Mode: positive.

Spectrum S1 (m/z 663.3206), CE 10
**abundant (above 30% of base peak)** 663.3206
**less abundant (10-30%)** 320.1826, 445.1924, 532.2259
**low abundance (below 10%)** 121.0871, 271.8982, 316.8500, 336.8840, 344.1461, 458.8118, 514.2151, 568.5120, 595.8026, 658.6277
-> Ion C27H47N6O13+, likely [M+H]+ of C27H46N6O13; structure open. This scan alone may not settle the call.
Peak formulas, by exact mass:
- 663.3206 C27H47N6O13+ precursor
- 532.2259 C21H34N5O11+
- 514.2151 C21H32N5O10+
- 344.1461 C14H22N3O7+
- 320.1826 C13H26N3O6+
- 121.0871 C5H13O3+

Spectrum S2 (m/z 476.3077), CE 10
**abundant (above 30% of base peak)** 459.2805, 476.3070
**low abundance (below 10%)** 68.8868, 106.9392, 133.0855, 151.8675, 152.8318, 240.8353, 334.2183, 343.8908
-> [M+NH4]+ of C20H42O11, probably decaethylene glycol, OCCOCCOCCOCCOCCOCCOCCOCCOCCOCCO. This scan alone may not settle the call.
Structure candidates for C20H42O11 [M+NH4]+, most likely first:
- decaethylene glycol, OCCOCCOCCOCCOCCOCCOCCOCCOCCOCCO (0.78)
- other (0.22)
Peak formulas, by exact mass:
- 476.3070 C20H46NO11+ precursor
- 459.2805 C20H43O11+ (loss of NH3)
- 133.0855 C6H13O3+ (piece *CCOCCOCCO)

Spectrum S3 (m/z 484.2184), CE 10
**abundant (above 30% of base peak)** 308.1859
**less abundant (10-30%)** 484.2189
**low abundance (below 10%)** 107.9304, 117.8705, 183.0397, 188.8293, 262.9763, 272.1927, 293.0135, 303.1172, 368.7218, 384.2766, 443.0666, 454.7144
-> Ion C23H34NO10+, likely [M+H]+ of C23H33NO10; structure open. This scan alone may not settle the call.
Structure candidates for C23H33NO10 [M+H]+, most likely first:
- COc1cc(CCCCC(=O)N2CCC(O)CC2)ccc1OC1OC(C(=O)O)C(O)C(O)C1O (in silico) (0.10)
- other (0.90)
Peak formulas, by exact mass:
- 484.2189 C23H34NO10+ precursor
- 308.1859 C17H26NO4+

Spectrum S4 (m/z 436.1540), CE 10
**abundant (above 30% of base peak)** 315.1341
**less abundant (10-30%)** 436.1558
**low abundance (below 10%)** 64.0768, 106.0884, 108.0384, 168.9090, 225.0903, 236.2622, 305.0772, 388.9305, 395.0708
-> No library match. Ranked ion formulas (unconfirmed): C20H26N3O6S+ 0.60. If right, neutral C20H25N3O6S, [M+H]+.

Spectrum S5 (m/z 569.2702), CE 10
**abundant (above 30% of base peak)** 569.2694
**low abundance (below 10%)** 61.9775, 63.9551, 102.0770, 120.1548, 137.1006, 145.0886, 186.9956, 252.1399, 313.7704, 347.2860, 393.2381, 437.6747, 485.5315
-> Ion formula probably C27H41N2O11+. This scan alone may not settle the call.

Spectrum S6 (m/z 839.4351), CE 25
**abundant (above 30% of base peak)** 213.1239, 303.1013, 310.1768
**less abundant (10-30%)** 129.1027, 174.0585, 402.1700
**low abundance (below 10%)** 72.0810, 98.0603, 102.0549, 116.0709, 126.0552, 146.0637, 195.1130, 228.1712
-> Ion C38H63N8O11S+, likely [M+H]+ of C38H62N8O11S; structure open.
Structure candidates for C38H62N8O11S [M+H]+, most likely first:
- CSCCC(NC(C)=O)C(=O)NC(CCC(=O)O)C(=O)NC(C(=O)NC(CCCCN)C(=O)N1CCCC1C(=O)N1CCCC1C(=O)N1CCCC1C(=O)O)C(C)C (in silico) (0.12)
- other (0.88)
Peak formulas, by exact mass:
- 310.1768 C15H24N3O4+
- 228.1712 C11H22N3O2+
- 174.0585 C7H12NO2S+
- 146.0637 C6H12NOS+
- 129.1027 C6H13N2O+
- 126.0552 C6H8NO2+
- 102.0549 C4H8NO2+
- 98.0603 C5H8NO+
- 72.0810 C4H10N+

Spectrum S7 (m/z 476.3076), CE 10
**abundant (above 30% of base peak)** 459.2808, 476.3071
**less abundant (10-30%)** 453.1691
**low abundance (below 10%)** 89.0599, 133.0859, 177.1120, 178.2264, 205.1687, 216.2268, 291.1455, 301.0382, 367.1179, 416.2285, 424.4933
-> [M+NH4]+ of C20H42O11, probably decaethylene glycol, OCCOCCOCCOCCOCCOCCOCCOCCOCCOCCO. This scan alone may not settle the call.
Structure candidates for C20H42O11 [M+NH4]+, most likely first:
- decaethylene glycol, OCCOCCOCCOCCOCCOCCOCCOCCOCCOCCO (0.78)
- other (0.22)
Peak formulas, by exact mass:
- 476.3071 C20H46NO11+ precursor
- 459.2808 C20H43O11+ (loss of NH3)
- 177.1120 C8H17O4+ (piece *CCOCCOCCOCCO)
- 133.0859 C6H13O3+ (piece *CCOCCOCCO)
- 89.0599 C4H9O2+ (piece *CCOCCO)

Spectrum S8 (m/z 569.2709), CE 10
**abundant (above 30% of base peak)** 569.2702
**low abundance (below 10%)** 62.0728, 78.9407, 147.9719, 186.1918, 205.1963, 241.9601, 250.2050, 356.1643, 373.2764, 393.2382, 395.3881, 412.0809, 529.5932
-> Ion formula probably C27H41N2O11+. This scan alone may not settle the call.

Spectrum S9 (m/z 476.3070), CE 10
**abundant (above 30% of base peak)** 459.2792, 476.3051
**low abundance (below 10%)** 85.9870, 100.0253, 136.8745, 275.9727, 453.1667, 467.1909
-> Ion formula probably C20H46NO11+. This scan alone may not settle the call.

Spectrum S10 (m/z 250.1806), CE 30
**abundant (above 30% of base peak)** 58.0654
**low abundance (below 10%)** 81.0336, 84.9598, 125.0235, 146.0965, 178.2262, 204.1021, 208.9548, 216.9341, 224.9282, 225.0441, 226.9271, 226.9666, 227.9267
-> Tentatively N,O-Desmethyltramadol, CN(C)CC1CCCCC1(O)c1cccc(O)c1 (C15H23NO2, [M+H]+).
Structure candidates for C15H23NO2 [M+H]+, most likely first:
- N,O-Desmethyltramadol, CN(C)CC1CCCCC1(O)c1cccc(O)c1 (0.66)
- other (0.34)
Peak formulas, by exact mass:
- 58.0654 C3H8N+

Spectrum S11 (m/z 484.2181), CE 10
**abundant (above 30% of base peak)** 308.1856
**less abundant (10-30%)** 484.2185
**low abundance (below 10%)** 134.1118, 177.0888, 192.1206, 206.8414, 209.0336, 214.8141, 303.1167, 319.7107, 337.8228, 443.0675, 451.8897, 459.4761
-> Ion C23H34NO10+, likely [M+H]+ of C23H33NO10; structure open. This scan alone may not settle the call.
Structure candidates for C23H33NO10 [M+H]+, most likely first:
- COc1cc(CCCCC(=O)N2CCC(O)CC2)ccc1OC1OC(C(=O)O)C(O)C(O)C1O (in silico) (0.10)
- other (0.90)
Peak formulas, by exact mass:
- 484.2185 C23H34NO10+ precursor
- 308.1856 C17H26NO4+

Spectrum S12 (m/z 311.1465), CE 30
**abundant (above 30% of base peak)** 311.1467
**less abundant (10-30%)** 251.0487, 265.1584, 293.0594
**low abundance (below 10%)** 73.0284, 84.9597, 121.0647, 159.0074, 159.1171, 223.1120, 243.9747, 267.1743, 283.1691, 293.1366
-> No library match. No formula scored well. Losses from the precursor: H2O to 293.1366. Low-mass fragments fit 159.1171 C12H15+, 121.0647 C8H9O+, 73.0284 C3H5O2+.

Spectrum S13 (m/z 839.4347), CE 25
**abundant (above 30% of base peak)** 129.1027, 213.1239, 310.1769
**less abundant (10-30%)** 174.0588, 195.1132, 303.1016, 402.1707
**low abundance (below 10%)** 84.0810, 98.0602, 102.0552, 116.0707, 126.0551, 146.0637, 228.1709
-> Ion C38H63N8O11S+, likely [M+H]+ of C38H62N8O11S; structure open.
Structure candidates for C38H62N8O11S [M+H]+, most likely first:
- CSCCC(NC(C)=O)C(=O)NC(CCC(=O)O)C(=O)NC(C(=O)NC(CCCCN)C(=O)N1CCCC1C(=O)N1CCCC1C(=O)N1CCCC1C(=O)O)C(C)C (in silico) (0.12)
- other (0.88)
Peak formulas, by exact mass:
- 310.1769 C15H24N3O4+
- 228.1709 C11H22N3O2+
- 174.0588 C7H12NO2S+
- 146.0637 C6H12NOS+
- 129.1027 C6H13N2O+
- 126.0551 C6H8NO2+
- 116.0707 C5H10NO2+
- 102.0552 C4H8NO2+
- 98.0602 C5H8NO+
- 84.0810 C5H10N+

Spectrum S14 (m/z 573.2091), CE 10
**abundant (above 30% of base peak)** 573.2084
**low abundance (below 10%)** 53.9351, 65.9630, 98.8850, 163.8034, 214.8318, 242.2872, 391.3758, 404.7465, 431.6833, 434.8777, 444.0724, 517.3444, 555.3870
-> Composition C28H33N2O11+; not identified further. This scan alone may not settle the call.

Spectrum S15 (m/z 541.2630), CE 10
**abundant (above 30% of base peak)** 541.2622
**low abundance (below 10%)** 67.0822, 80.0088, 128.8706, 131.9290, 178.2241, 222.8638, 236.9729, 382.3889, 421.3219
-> Ion formula probably C22H46KO12+. Another ion of the same compound would help confirm this.

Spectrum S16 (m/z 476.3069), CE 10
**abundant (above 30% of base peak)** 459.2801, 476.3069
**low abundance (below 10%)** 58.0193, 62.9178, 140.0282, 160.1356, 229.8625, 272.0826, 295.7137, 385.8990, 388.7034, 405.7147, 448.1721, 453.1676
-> [M+NH4]+ of C20H42O11, probably decaethylene glycol, OCCOCCOCCOCCOCCOCCOCCOCCOCCOCCO. Likely class: Organooxygen compounds. This scan alone may not settle the call.
Structure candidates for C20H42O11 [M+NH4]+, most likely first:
- decaethylene glycol, OCCOCCOCCOCCOCCOCCOCCOCCOCCOCCO (0.78)
- other (0.22)
Peak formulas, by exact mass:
- 476.3069 C20H46NO11+ precursor
- 459.2801 C20H43O11+ (loss of NH3)

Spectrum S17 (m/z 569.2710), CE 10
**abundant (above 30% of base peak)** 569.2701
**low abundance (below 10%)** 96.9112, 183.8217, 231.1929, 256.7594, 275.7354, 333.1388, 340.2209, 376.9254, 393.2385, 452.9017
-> Ion formula probably C27H41N2O11+. This scan alone may not settle the call.

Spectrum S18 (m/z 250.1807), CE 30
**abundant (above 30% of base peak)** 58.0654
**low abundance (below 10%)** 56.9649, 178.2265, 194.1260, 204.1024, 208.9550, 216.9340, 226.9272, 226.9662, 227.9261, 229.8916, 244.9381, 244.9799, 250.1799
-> Tentatively N,O-Desmethyltramadol, CN(C)CC1CCCCC1(O)c1cccc(O)c1 (C15H23NO2, [M+H]+).
Structure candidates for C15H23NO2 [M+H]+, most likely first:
- N,O-Desmethyltramadol, CN(C)CC1CCCCC1(O)c1cccc(O)c1 (0.69)
- other (0.31)
Peak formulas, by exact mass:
- 250.1799 C15H24NO2+ precursor
- 58.0654 C3H8N+

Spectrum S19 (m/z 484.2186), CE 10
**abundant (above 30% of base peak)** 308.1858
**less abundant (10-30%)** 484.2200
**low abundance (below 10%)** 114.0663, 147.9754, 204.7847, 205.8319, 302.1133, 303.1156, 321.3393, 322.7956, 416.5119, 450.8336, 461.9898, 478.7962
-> Ion C23H34NO10+, likely [M+H]+ of C23H33NO10; structure open. This scan alone may not settle the call.
Structure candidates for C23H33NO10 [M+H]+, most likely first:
- COc1cc(CCCCC(=O)N2CCC(O)CC2)ccc1OC1OC(C(=O)O)C(O)C(O)C1O (in silico) (0.10)
- other (0.90)
Peak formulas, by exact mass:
- 484.2200 C23H34NO10+ precursor
- 308.1858 C17H26NO4+

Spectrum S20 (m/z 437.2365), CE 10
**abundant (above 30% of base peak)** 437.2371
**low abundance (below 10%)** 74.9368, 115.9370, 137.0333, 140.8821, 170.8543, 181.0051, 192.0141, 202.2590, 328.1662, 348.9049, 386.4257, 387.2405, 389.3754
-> Composition C18H38NaO10+; not identified further. Another ion of the same compound would help confirm this.

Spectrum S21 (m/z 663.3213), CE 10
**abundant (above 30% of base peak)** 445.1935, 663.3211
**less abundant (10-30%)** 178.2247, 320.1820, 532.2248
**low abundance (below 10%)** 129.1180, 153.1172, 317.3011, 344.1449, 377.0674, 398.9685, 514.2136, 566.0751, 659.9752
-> Ion C27H47N6O13+, likely [M+H]+ of C27H46N6O13; structure open. This scan alone may not settle the call.
Peak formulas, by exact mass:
- 663.3211 C27H47N6O13+ precursor
- 532.2248 C21H34N5O11+
- 514.2136 C18H34N4O13+•
- 320.1820 C13H26N3O6+

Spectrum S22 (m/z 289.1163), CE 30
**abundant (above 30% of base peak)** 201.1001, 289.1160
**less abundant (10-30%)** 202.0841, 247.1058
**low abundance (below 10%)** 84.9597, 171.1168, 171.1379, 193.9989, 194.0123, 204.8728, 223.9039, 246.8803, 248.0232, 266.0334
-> Ion C13H18N2NaO4+, likely [M+Na]+ of C13H18N2O4; structure open.
Peak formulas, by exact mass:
- 289.1160 C13H18N2NaO4+ precursor
- 247.1058 C11H16N2NaO3+ (loss of C2H2O)
- 202.0841 C10H13NNaO2+ (loss of C3H5NO2)
- 201.1001 C10H14N2NaO+ (loss of C3H4O3)

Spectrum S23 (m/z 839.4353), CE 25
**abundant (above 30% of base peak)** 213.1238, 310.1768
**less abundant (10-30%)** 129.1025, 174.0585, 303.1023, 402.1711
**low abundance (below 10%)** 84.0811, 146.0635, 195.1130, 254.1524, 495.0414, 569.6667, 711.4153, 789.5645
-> Ion C38H63N8O11S+, likely [M+H]+ of C38H62N8O11S; structure open.
Structure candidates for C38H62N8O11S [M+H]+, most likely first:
- CSCCC(NC(C)=O)C(=O)NC(CCC(=O)O)C(=O)NC(C(=O)NC(CCCCN)C(=O)N1CCCC1C(=O)N1CCCC1C(=O)N1CCCC1C(=O)O)C(C)C (in silico) (0.12)
- other (0.88)
Peak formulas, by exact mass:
- 310.1768 C15H24N3O4+
- 174.0585 C7H12NO2S+
- 146.0635 C6H12NOS+
- 129.1025 C6H13N2O+
- 84.0811 C5H10N+

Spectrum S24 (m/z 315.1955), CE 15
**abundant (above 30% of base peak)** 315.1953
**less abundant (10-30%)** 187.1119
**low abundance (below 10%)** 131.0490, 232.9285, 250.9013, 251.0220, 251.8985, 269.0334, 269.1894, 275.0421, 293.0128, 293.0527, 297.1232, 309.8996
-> Tentatively CC(C)c1ccc2c(c1)C(=O)CC1C(C)(C(=O)O)CCCC21C or a related isomer (C20H26O3, [M+H]+).

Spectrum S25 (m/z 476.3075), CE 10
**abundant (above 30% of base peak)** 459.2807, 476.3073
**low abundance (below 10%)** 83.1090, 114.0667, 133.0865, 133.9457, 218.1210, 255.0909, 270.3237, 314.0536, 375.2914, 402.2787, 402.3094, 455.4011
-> [M+NH4]+ of C20H42O11, probably decaethylene glycol, OCCOCCOCCOCCOCCOCCOCCOCCOCCOCCO. This scan alone may not settle the call.
Structure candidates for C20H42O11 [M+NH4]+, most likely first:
- decaethylene glycol, OCCOCCOCCOCCOCCOCCOCCOCCOCCOCCO (0.78)
- other (0.22)
Peak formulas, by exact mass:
- 476.3073 C20H46NO11+ precursor
- 459.2807 C20H43O11+ (loss of NH3)
- 133.0865 C6H13O3+ (piece *CCOCCOCCO)

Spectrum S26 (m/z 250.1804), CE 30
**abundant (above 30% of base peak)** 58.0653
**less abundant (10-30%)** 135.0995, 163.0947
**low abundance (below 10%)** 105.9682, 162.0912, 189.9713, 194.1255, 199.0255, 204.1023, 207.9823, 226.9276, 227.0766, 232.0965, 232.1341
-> Ion C15H24NO2+, likely [M+H]+ of C15H23NO2; structure open.
Structure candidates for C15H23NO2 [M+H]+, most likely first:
- N,O-Desmethyltramadol, CN(C)CC1CCCCC1(O)c1cccc(O)c1 (0.42)
- COc1cccc(C2(O)CCCC2CN(C)C)c1 (0.03)
- other (0.55)
Peak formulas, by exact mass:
- 162.0912 C10H12NO+ (loss of C5H12O)
- 58.0653 C3H8N+

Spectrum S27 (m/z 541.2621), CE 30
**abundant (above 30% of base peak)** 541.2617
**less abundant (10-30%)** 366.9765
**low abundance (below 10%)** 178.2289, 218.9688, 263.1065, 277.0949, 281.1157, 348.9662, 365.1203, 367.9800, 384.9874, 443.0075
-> Ion formula probably C22H46KO12+. Another ion of the same compound would help confirm this.

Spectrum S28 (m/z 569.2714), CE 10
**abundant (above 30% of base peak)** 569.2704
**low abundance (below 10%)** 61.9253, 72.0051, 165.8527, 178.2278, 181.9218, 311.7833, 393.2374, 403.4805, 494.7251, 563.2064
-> Ion formula probably C27H41N2O11+. This scan alone may not settle the call.

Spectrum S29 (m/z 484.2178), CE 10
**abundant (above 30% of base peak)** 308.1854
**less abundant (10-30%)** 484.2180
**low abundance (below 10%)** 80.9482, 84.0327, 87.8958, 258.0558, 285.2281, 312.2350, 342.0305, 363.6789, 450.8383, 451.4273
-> Ion C23H34NO10+, likely [M+H]+ of C23H33NO10; structure open. This scan alone may not settle the call.
Structure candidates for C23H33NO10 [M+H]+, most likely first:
- COc1cc(CCCCC(=O)N2CCC(O)CC2)ccc1OC1OC(C(=O)O)C(O)C(O)C1O (in silico) (0.10)
- other (0.90)
Peak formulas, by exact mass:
- 484.2180 C23H34NO10+ precursor
- 308.1854 C17H26NO4+

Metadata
Study organism: Homo sapiens
Study: Recurrent unidentified spectra of human urine (consensus spectra)
